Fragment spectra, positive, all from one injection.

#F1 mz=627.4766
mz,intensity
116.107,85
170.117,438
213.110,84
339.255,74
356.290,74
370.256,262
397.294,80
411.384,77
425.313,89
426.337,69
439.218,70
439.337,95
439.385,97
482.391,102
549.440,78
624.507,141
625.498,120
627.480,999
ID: Tentative composition C36H67O8+. A better scan would help confirm this. RT = 9.0 min

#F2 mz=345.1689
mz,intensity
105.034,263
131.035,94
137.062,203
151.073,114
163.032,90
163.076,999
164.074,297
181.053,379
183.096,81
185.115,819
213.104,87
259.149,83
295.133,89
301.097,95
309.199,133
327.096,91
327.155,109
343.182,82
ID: The ion is C20H25O5+. A better scan would help confirm this. Some main peaks are unassigned, so the spectrum may be mixed. RT = 3.0 min

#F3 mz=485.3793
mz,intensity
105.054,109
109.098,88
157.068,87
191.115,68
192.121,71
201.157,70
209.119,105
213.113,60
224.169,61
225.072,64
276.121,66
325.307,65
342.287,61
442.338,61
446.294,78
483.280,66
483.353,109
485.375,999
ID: By mass alone: 105.054 C4H9O3+. No confident formula. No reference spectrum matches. RT = 8.0 min

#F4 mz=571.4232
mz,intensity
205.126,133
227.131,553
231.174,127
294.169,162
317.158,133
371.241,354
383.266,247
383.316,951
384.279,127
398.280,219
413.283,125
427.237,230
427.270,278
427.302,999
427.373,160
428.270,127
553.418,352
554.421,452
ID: Precursor loses H2O to 553.418. No confident formula. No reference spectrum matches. RT = 8.5 min

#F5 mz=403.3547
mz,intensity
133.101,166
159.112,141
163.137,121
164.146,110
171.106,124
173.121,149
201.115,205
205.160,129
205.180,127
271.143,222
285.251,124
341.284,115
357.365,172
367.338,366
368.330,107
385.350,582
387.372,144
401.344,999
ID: Ion C27H47O2+, likely [M+H]+ of C27H46O2; structure open. RT = 8.6 min

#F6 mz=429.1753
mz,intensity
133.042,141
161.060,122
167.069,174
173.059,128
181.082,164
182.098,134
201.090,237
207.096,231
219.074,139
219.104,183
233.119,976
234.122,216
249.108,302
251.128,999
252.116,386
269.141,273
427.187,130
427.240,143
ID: Candidate ion formulas, none certain: C21H25N4O6+ (85% of fragment height). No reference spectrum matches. RT = 2.7 min

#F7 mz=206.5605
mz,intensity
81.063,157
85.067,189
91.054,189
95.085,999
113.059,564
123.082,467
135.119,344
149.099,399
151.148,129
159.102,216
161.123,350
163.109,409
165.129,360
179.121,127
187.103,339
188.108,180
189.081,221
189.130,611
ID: No confident formula. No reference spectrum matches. RT = 2.4 min

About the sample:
Source: Homo sapiens
Instrument: maXis
Sample metadata: extract: 80% methanol; clinical group: deceased; method: reverse phase C18, positive ESI, maXis II; treatment: decomposition of donor body outdoors; material: skin swab
Data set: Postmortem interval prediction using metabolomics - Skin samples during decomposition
